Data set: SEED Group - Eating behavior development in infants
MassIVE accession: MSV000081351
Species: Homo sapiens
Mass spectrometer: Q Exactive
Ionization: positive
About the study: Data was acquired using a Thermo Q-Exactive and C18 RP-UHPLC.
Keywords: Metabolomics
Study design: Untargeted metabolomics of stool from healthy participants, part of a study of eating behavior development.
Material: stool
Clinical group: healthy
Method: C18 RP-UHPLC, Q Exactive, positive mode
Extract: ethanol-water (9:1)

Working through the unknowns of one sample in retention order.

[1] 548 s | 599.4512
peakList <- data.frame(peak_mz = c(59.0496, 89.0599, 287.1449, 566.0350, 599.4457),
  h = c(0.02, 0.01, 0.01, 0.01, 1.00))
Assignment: Ion formula probably C32H64NaO8+. This scan alone may not settle the call.
Annotated peaks: 59.0496 C3H7O+; 599.4457 precursor

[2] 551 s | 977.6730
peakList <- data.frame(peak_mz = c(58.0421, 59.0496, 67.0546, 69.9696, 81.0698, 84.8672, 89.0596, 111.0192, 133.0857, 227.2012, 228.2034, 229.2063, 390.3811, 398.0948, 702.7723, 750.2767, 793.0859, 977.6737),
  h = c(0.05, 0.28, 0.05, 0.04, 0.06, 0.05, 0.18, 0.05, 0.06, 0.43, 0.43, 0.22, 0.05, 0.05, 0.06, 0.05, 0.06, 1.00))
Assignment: Ion C50H98NaO16+, likely [M+Na]+ of C50H98O16; structure open. Class: Glycerolipids. This ion alone may not settle the call.
Annotated peaks: 59.0496 C3H7O+; 67.0546 C5H7+; 81.0698 C6H9+; 89.0596 C4H9O2+; 227.2012 C14H27O2+; 977.6737 precursor

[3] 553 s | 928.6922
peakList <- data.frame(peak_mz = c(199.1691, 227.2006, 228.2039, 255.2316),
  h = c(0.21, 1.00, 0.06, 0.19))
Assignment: Tentatively CCCCCCCCCCCC(=O)OCCOCCOCCOCCOCCOCCOCCOCCOCCOCCOCCOCCOC(=O)CCCCCCCCCCC or a related isomer (C48H94O15, [M+NH4]+). Class: Glycerolipids.
Annotated peaks: 199.1691 C12H23O2+; 227.2006 C14H27O2+; 255.2316 C16H31O2+
Possible structures for C48H94O15 [M+NH4]+ (probability): CCCCCCCCCCCC(=O)OCCOCCOCCOCCOCCOCCOCCOCCOCCOCCOCCOCCOC(=O)CCCCCCCCCCC: 0.54; CCCCCCCCCCCCCC(=O)OCCOCCOCCOCCOCCOCCOCCOCCOCCOCCOCCOCCOC(=O)CCCCCCCCC (in silico): 0.05; other: 0.41
